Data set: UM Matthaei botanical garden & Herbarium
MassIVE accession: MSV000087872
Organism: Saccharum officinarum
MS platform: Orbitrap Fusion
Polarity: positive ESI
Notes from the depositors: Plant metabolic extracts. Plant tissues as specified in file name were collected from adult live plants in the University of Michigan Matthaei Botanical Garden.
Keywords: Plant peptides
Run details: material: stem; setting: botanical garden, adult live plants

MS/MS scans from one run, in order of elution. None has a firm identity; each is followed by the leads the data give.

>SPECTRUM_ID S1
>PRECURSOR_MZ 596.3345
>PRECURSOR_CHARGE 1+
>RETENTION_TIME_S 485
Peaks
98.9846, 68 [H4O4P+] | 135.0804, 6 [C9H11O+] | 155.0468, 19 [C4H12O4P+] | 161.0959, 2 | 173.0961, 9 [C12H13O+]
191.1066, 100 [C12H15O2+] | 211.1094, 11 [C8H20O4P+] | 305.1538, 3 | 361.1774, 6 [C17H30O6P+]
END
C31H51NO8P+; most likely C31H47O8P as [M+NH4]+. No structure assigned. Confidence 0.75.

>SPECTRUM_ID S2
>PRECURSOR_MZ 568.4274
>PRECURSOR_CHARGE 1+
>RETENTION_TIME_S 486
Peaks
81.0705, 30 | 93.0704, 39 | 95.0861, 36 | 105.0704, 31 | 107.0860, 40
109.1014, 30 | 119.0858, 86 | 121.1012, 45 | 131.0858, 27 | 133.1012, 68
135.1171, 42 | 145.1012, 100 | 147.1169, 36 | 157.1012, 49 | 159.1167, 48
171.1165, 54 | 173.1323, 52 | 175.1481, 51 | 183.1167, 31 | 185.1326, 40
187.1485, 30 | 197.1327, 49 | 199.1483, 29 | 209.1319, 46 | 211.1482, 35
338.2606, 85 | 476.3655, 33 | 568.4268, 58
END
Fragments with one fitting formula: 173.1323 C13H17+, 171.1165 C13H15+, 159.1167 C12H15+, 157.1012 C12H13+, 147.1169 C11H15+, 145.1012 C11H13+, 135.1171 C10H15+, 133.1012 C10H13+, 131.0858 C10H11+, 121.1012 C9H13+, 119.0858 C9H11+, 109.1014 C8H13+, 107.0860 C8H11+, 105.0704 C8H9+, 95.0861 C7H11+, 93.0704 C7H9+, 81.0705 C6H9+. Tentative formulas, best first: C36H59NO2P+ 0.13.

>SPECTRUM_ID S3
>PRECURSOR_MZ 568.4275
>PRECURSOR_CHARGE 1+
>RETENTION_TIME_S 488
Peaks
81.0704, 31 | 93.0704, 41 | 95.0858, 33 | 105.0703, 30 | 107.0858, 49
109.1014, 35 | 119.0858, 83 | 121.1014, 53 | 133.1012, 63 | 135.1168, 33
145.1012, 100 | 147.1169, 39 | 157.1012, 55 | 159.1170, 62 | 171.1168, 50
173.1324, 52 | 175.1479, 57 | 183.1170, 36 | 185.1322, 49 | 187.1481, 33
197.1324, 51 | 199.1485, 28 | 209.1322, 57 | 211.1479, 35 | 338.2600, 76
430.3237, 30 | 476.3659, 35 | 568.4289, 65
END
Fragments with one fitting formula: 173.1324 C13H17+, 171.1168 C13H15+, 159.1170 C12H15+, 157.1012 C12H13+, 147.1169 C11H15+, 145.1012 C11H13+, 135.1168 C10H15+, 133.1012 C10H13+, 121.1014 C9H13+, 119.0858 C9H11+, 109.1014 C8H13+, 107.0858 C8H11+, 105.0703 C8H9+, 95.0858 C7H11+, 93.0704 C7H9+, 81.0704 C6H9+. Tentative formulas, best first: C36H59NO2P+ 0.13.

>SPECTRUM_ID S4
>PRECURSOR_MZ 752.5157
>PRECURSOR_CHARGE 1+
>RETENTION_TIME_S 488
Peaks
57.0707, 38 [C4H9+ from *C(C)(C)C] | 73.0652, 3 | 87.0445, 27 [C4H7O2+] | 89.0602, 100 [C4H9O2+ from *CCOCCO] | 121.0649, 11 [C8H9O+]
131.0703, 16 [C6H11O3+] | 133.0860, 94 [C6H13O3+ from *CCOCCOCCO] | 147.0806, 8 [C10H11O+] | 149.0960, 4 [C10H13O+] | 165.0905, 11 [C10H13O2+]
167.1069, 4 | 175.0964, 9 [C8H15O4+] | 177.1121, 28 [C8H17O4+ from *CCOCCOCCOCCO] | 191.1065, 7 [C12H15O2+] | 209.1165, 4 [C12H17O3+]
211.1343, 5 | 221.1384, 6 [C10H21O5+ from *CCOCCOCCOCCOCCO] | 233.1903, 31 [C16H25O+ from *CCOc1ccc(C(C)(C)CC(C)(C)C)cc1] | 235.1330, 3 | 259.2058, 8 [C18H27O+]
275.2001, 3 | 277.2159, 51 [C18H29O2+ from *CCOCCOc1ccc(C(C)(C)CC(C)(C)C)cc1] | 283.1742, 3 | 303.2307, 5 [C20H31O2+] | 321.2428, 8 [C20H33O3+ from *CCOCCOCCOc1ccc(C(C)(C)CC(C)(C)C)cc1]
611.4650, 5 | 735.4911, 5 [C38H71O13+ loss of NH3] | 752.5076, 18 [C38H74NO13+ (precursor)]
END
Likely CC(C)(C)CC(C)(C)c1ccc(OCCOCCOCCOCCOCCOCCOCCOCCOCCOCCOCCOCCO)cc1 (C38H70O13, [M+NH4]+). Likely class: Benzene and substituted derivatives. Confidence 0.73.
Structure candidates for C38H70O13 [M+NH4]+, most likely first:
- CC(C)(C)CC(C)(C)c1ccc(OCCOCCOCCOCCOCCOCCOCCOCCOCCOCCOCCOCCO)cc1 0.73
- CCCCCCCCc1ccc(OCCOCCOCCOCCOCCOCCOCCOCCOCCOCCOCCOCCO)cc1 0.04
- none of these 0.23

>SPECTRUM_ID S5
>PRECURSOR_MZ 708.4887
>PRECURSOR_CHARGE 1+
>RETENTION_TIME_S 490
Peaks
57.0707, 9 [C4H9+] | 89.0602, 16 [C4H9O2+] | 107.1351, 2 | 121.0655, 2 | 133.0860, 14 [C6H13O3+]
177.1125, 4 | 184.0730, 4 | 233.1903, 3 | 277.2159, 7 [C18H29O2+] | 287.1151, 2
439.2027, 12 | 495.2654, 84 | 539.7106, 3 | 551.3287, 100 | 607.3910, 95
663.3490, 5 | 663.4537, 64
END
The ion is C36H70NO12+. A better scan would help confirm this. Confidence 0.92.

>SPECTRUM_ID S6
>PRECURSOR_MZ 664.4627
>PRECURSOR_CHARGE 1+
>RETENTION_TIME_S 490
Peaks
57.0707, 36 [C4H9+] | 87.0447, 18 [C4H7O2+] | 89.0602, 100 [C4H9O2+] | 121.0649, 14 [C8H9O+] | 131.0702, 11 [C6H11O3+]
133.0860, 94 [C6H13O3+] | 147.0804, 8 [C10H11O+] | 165.0911, 18 [C10H13O2+] | 167.1069, 4 [C10H15O2+] | 175.0962, 5 [C8H15O4+]
177.1122, 33 [C8H17O4+] | 191.1070, 5 [C12H15O2+] | 209.1171, 9 [C12H17O3+] | 221.1390, 6 [C10H21O5+] | 233.1900, 27 [C16H25O+]
235.1333, 4 [C14H19O3+] | 259.2062, 6 [C18H27O+] | 277.2162, 57 [C18H29O2+] | 321.2421, 11 [C20H33O3+] | 439.2065, 4
440.2092, 5 | 495.2642, 10 | 496.2689, 29 | 551.3271, 5 | 552.3305, 20
608.3950, 12 | 647.4399, 15 [C34H63O11+ loss of NH3] | 664.4626, 17 [C34H66NO11+ (precursor)]
END
Tentatively Oxtoxynol-10, CC(C)(C)CC(C)(C)c1ccc(OCCOCCOCCOCCOCCOCCOCCOCCOCCOCCO)cc1 (C34H62O11, [M+NH4]+). Confidence 0.52.
Structure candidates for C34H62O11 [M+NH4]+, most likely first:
- Oxtoxynol-10, CC(C)(C)CC(C)(C)c1ccc(OCCOCCOCCOCCOCCOCCOCCOCCOCCOCCO)cc1 0.52
- CCCCCCCCc1ccccc1OCCOCCOCCOCCOCCOCCOCCOCCOCCOCCO 0.03
- CCCCCC(C)(C)c1ccc(OCCOCCOCCOCCOCCOCCOCCOCCOCCOCCO)cc1 0.03
- none of these 0.42

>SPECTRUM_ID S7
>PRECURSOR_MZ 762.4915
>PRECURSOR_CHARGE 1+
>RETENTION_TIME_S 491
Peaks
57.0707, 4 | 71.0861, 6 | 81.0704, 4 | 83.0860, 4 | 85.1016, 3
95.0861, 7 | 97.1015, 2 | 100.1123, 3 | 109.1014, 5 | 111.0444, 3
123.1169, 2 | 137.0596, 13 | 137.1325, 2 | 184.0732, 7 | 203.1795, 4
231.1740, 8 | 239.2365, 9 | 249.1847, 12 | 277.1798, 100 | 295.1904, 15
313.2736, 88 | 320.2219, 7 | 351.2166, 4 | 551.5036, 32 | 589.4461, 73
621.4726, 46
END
Losses from the precursor: C2H8NO4P to 621.4726. Fragments with one fitting formula: 95.0861 C7H11+, 71.0861 C5H11+.

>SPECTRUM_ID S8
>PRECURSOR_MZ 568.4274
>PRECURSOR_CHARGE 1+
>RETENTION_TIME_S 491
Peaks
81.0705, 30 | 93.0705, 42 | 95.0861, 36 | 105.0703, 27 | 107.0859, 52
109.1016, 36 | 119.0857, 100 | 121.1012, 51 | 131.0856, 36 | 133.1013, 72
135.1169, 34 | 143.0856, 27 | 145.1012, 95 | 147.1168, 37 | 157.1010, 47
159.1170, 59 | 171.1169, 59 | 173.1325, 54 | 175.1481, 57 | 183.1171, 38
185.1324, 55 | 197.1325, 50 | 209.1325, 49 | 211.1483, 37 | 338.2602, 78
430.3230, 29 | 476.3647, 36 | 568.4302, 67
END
Fragments with one fitting formula: 173.1325 C13H17+, 171.1169 C13H15+, 159.1170 C12H15+, 157.1010 C12H13+, 147.1168 C11H15+, 145.1012 C11H13+, 143.0856 C11H11+, 135.1169 C10H15+, 133.1013 C10H13+, 131.0856 C10H11+, 121.1012 C9H13+, 119.0857 C9H11+, 109.1016 C8H13+, 107.0859 C8H11+, 105.0703 C8H9+, 95.0861 C7H11+, 93.0705 C7H9+, 81.0705 C6H9+. Tentative formulas, best first: C36H59NO2P+ 0.13.

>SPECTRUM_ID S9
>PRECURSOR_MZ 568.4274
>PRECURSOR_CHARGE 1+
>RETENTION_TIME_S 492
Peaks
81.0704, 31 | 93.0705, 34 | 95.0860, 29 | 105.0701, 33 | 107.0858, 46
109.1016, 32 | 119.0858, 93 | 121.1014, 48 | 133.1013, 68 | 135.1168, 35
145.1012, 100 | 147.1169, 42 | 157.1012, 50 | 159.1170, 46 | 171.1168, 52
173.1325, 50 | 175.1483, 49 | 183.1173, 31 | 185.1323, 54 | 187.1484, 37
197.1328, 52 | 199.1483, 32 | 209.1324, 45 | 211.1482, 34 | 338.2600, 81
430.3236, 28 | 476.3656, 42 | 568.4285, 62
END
Fragments with one fitting formula: 173.1325 C13H17+, 171.1168 C13H15+, 159.1170 C12H15+, 157.1012 C12H13+, 147.1169 C11H15+, 145.1012 C11H13+, 135.1168 C10H15+, 133.1013 C10H13+, 121.1014 C9H13+, 119.0858 C9H11+, 109.1016 C8H13+, 107.0858 C8H11+, 105.0701 C8H9+, 95.0860 C7H11+, 93.0705 C7H9+, 81.0704 C6H9+. Tentative formulas, best first: C36H59NO2P+ 0.13.

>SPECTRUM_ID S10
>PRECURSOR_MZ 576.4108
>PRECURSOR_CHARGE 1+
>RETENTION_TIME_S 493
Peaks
57.0707, 41 [C4H9+] | 87.0446, 14 [C4H7O2+] | 89.0602, 94 [C4H9O2+] | 95.0855, 4 [C7H11+] | 105.8654, 4
119.0856, 4 | 121.0649, 16 [C8H9O+] | 131.0704, 8 [C6H11O3+] | 133.0860, 100 [C6H13O3+] | 147.0806, 11 [C10H11O+]
165.0911, 27 [C10H13O2+] | 167.1076, 4 [C10H15O2+] | 175.0965, 4 [C8H15O4+] | 177.1122, 40 [C8H17O4+] | 184.1024, 4
191.1059, 5 [C12H15O2+] | 209.1170, 10 [C12H17O3+] | 221.1388, 9 [C10H21O5+] | 233.1897, 28 [C16H25O+] | 262.2515, 19
277.2160, 56 [C18H29O2+] | 321.2418, 13 | 334.8033, 4 | 403.2335, 6 [C20H35O8+] | 447.2586, 23 [C22H39O9+]
463.9993, 4 | 559.3822, 34 [C30H55O9+ loss of NH3] | 576.4132, 40 [C30H58NO9+ (precursor)]
END
Tentatively Anapoe-X-114, CC(C)(C)CC(C)(C)c1ccc(OCCOCCOCCOCCOCCOCCOCCOCCO)cc1 (C30H54O9, [M+NH4]+). Confidence 0.53.
Structure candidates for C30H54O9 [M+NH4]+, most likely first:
- Anapoe-X-114, CC(C)(C)CC(C)(C)c1ccc(OCCOCCOCCOCCOCCOCCOCCOCCO)cc1 0.53
- CCCCCCCCc1ccc(OCCOCCOCCOCCOCCOCCOCCOCCO)cc1 0.11
- none of these 0.36

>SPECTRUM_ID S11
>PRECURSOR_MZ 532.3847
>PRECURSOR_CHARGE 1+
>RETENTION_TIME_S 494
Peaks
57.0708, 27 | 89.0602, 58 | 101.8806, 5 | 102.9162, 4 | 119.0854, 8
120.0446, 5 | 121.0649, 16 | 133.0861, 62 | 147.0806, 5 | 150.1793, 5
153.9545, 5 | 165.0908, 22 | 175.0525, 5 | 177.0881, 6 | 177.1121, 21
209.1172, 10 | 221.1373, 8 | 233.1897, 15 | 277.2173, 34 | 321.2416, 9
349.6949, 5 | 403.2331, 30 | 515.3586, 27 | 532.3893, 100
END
Losses from the precursor: NH3 to 515.3586. Tentative formulas, best first: C28H54NO8+ 0.82. If right, neutral C28H50O8, [M+NH4]+. Under C28H54NO8+: assigned ions: 515.3586 C28H51O8+, 403.2331 C20H35O8+, 277.2173 C18H29O2+, 233.1897 C16H25O+, 209.1172 C12H17O3+, 165.0908 C10H13O2+, 147.0806 C10H11O+, 121.0649 C8H9O+, 119.0854 C9H11+, 57.0708 C4H9+.

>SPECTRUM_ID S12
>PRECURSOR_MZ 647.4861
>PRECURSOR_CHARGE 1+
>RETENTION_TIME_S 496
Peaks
138.0283, 1 | 139.0366, 1 [C5H8NaO3+] | 195.0987, 1 [C9H16NaO3+] | 198.0500, 1 | 207.0993, 2 [C10H16NaO3+]
209.1158, 1 | 211.0578, 1 [C8H12NaO5+] | 223.1306, 3 [C11H20NaO3+] | 247.1305, 1 [C13H20NaO3+] | 251.1618, 1
303.1558, 1 [C16H24NaO4+] | 313.2745, 3 [C19H37O3+] | 317.2090, 2 [C18H30NaO3+] | 335.2192, 18 [C18H32NaO4+] | 335.2560, 2 [C19H36NaO3+]
351.2185, 1 [C20H31O5+] | 391.2455, 11 [C21H36NaO5+] | 407.2775, 3 | 463.3387, 1 [C26H48NaO5+] | 507.3624, 4
517.3854, 1 [C30H54NaO5+] | 518.3970, 3 | 519.3669, 11 [C29H52NaO6+] | 531.4022, 1 [C31H56NaO5+] | 550.3832, 1
559.3970, 23 [C32H56NaO6+ loss of C5H12O] | 629.4777, 4 [C37H66NaO6+ loss of H2O] | 647.4857, 100 [C37H68NaO7+ (precursor)]
END
C37H68NaO7+; most likely C37H68O7 as [M+Na]+. No structure assigned. Confidence 0.77.

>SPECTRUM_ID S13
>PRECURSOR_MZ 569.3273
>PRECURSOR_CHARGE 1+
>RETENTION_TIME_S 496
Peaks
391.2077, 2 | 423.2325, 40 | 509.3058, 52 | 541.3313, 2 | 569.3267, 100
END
Tentative composition C35H46NaO5+. A better scan would help confirm this. Confidence 0.71.

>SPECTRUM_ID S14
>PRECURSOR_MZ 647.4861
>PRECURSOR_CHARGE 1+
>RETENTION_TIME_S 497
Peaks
79.0161, 1 [C3H4NaO+] | 82.9393, 1 | 139.0367, 1 [C5H8NaO3+] | 198.0497, 1 | 209.1145, 1
211.0582, 2 [C8H12NaO5+] | 223.1308, 2 [C11H20NaO3+] | 247.1307, 2 [C13H20NaO3+] | 251.1622, 1 [C13H24NaO3+] | 263.1623, 1
303.1574, 2 [C16H24NaO4+] | 313.2737, 2 [C19H37O3+] | 317.2076, 2 [C18H30NaO3+] | 335.2197, 18 [C18H32NaO4+] | 335.2566, 2 [C19H36NaO3+]
391.2457, 14 [C21H36NaO5+] | 407.2779, 3 | 463.3381, 2 [C26H48NaO5+] | 507.3645, 2 [C28H52NaO6+] | 517.3867, 1 [C30H54NaO5+]
518.3934, 4 | 519.3661, 11 [C29H52NaO6+] | 529.3879, 1 | 531.4032, 1 [C31H56NaO5+] | 547.3951, 1 [C31H56NaO6+]
559.3972, 28 [C32H56NaO6+ loss of C5H12O] | 629.4750, 4 [C37H66NaO6+ loss of H2O] | 647.4855, 100 [C37H68NaO7+ (precursor)]
END
C37H68NaO7+; most likely C37H68O7 as [M+Na]+. No structure assigned. Confidence 0.77.

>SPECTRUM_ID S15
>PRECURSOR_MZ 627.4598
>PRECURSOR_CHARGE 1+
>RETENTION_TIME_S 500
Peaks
60.0451, 1 | 67.0549, 1 | 79.0548, 1 [C6H7+] | 81.0707, 1 [C6H9+] | 93.0703, 1 [C7H9+]
95.0861, 1 [C7H11+] | 107.0857, 2 [C8H11+] | 109.1014, 1 [C8H13+] | 119.0856, 1 | 121.1013, 1
133.1014, 1 [C10H13+] | 149.0963, 1 [C10H13O+] | 262.2519, 1 | 275.2011, 3 [C18H27O2+] | 279.1564, 1 [C14H24NaO4+]
280.2628, 1 | 291.1940, 1 [C16H28NaO3+] | 313.2737, 2 [C19H37O3+] | 315.1930, 25 [C18H28NaO3+] | 317.2084, 3 [C18H30NaO3+]
335.2591, 2 [C21H35O3+] | 349.1987, 2 [C18H30NaO5+] | 349.2380, 2 [C21H33O4+] | 371.2193, 15 [C21H32NaO4+] | 371.2657, 1
609.4539, 2 | 609.5647, 2 | 627.4596, 100 [C37H64NaO6+ (precursor)]
END
Tentative composition C37H64NaO6+.

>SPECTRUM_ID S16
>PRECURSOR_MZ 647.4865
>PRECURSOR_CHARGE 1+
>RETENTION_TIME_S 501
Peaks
79.0163, 2 [C3H4NaO+] | 165.0884, 5 [C8H14NaO2+] | 181.1200, 3 [C9H18NaO2+] | 209.1150, 2 [C10H18NaO3+] | 211.0573, 2 [C8H12NaO5+]
223.1303, 3 [C11H20NaO3+] | 233.0903, 4 | 247.1301, 2 [C13H20NaO3+] | 263.1624, 2 [C14H24NaO3+] | 303.1563, 3 [C16H24NaO4+]
313.2740, 4 [C19H37O3+] | 317.2077, 2 [C18H30NaO3+] | 335.2193, 19 [C18H32NaO4+] | 335.2556, 2 [C19H36NaO3+] | 391.2456, 16 [C21H36NaO5+]
407.2775, 4 | 437.2273, 1 | 463.3406, 2 | 507.3656, 2 [C28H52NaO6+] | 518.3967, 7
519.3655, 8 [C29H52NaO6+] | 529.3859, 2 [C31H54NaO5+] | 547.3946, 1 | 550.3856, 2 | 559.3969, 35 [C32H56NaO6+ loss of C5H12O]
591.2738, 1 | 629.4759, 6 [C37H66NaO6+ loss of H2O] | 647.4845, 100 [C37H68NaO7+ (precursor)]
END
C37H68NaO7+; most likely C37H68O7 as [M+Na]+. No structure assigned. Confidence 0.76.

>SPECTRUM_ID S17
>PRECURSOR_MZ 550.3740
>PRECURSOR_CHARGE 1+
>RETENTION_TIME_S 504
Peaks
75.0447, 2 | 131.1068, 6 [C7H15O2+] | 135.0805, 28 [C9H11O+] | 173.0961, 9 [C12H13O+] | 175.1119, 4
191.1068, 3 | 209.1174, 2 | 235.1325, 2 | 253.1434, 4 | 265.1797, 100 [C16H25O3+]
309.2060, 12 [C18H29O4+]
END
Tentatively CCCCOCCOCC(O)COc1ccc(C(C)(C)c2ccc(OCC(O)COCCCC)cc2)cc1 (C31H48O7, [M+NH4]+). Confidence 0.65.
Structure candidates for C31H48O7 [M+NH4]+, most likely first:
- CCCCOCCOCC(O)COc1ccc(C(C)(C)c2ccc(OCC(O)COCCCC)cc2)cc1 0.65
- CC(C)COCCOCC(O)COc1ccc(C(C)(C)c2ccc(OCC(O)COCC(C)C)cc2)cc1 (in silico) 0.03
- none of these 0.32

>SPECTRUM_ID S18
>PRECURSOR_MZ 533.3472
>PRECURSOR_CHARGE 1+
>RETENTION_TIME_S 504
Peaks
75.0447, 6 [C3H7O2+] | 101.0600, 2 | 131.1068, 12 [C7H15O2+] | 135.0805, 58 [C9H11O+] | 173.0960, 15 [C12H13O+]
175.1117, 5 [C12H15O+] | 191.1067, 3 | 209.1176, 3 | 235.1325, 3 | 253.1436, 5 [C14H21O4+]
265.1797, 100 [C16H25O3+ from *C(C)(C)c1ccc(OCC(O)COCCCC)cc1] | 309.2057, 10 [C18H29O4+ from *C(C)(C)c1ccc(OCC(O)COCCOCCCC)cc1]
END
Likely CCCCOCCOCC(O)COc1ccc(C(C)(C)c2ccc(OCC(O)COCCCC)cc2)cc1 (C31H48O7, [M+H]+). Likely class: Benzene and substituted derivatives. Confidence 0.74.
Structure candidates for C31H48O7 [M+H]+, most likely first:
- CCCCOCCOCC(O)COc1ccc(C(C)(C)c2ccc(OCC(O)COCCCC)cc2)cc1 0.74
- none of these 0.26

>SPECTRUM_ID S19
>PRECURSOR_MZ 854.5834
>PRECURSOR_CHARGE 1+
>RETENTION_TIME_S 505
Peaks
71.0862, 26 [C5H11+] | 73.0654, 3 | 85.1017, 20 [C6H13+] | 87.0446, 34 [C4H7O2+] | 89.0602, 100 [C4H9O2+]
117.0913, 4 | 121.0648, 6 [C8H9O+] | 131.0703, 11 [C6H11O3+] | 133.0860, 77 [C6H13O3+] | 147.0806, 6 [C10H11O+]
149.0961, 3 | 165.0913, 5 [C10H13O2+] | 167.1064, 3 | 175.0967, 9 [C8H15O4+] | 177.1121, 22 [C8H17O4+]
191.1067, 3 | 193.1219, 3 | 209.1170, 3 | 221.1379, 4 | 235.1328, 3
247.2057, 22 [C17H27O+] | 255.1588, 3 | 273.2214, 5 [C19H29O+] | 291.2318, 36 [C19H31O2+] | 317.2483, 3
335.2578, 4 [C21H35O3+] | 837.5591, 3 | 854.5844, 5 [C43H84NO15+ (precursor)]
END
Tentatively CCCCCCCCCc1ccc(OCCOCCOCCOCCOCCOCCOCCOCCOCCOCCOCCOCCOCCOCCO)cc1 or a related isomer (C43H80O15, [M+NH4]+). Confidence 0.52.
Structure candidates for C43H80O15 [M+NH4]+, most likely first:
- CCCCCCCCCc1ccc(OCCOCCOCCOCCOCCOCCOCCOCCOCCOCCOCCOCCOCCOCCO)cc1 0.33
- CCC(C)CCC(CC)c1ccc(OCCOCCOCCOCCOCCOCCOCCOCCOCCOCCOCCOCCOCCOCCO)cc1 0.06
- CCCCCCC(C)(C)c1ccc(OCCOCCOCCOCCOCCOCCOCCOCCOCCOCCOCCOCCOCCOCCO)cc1 0.04
- none of these 0.57
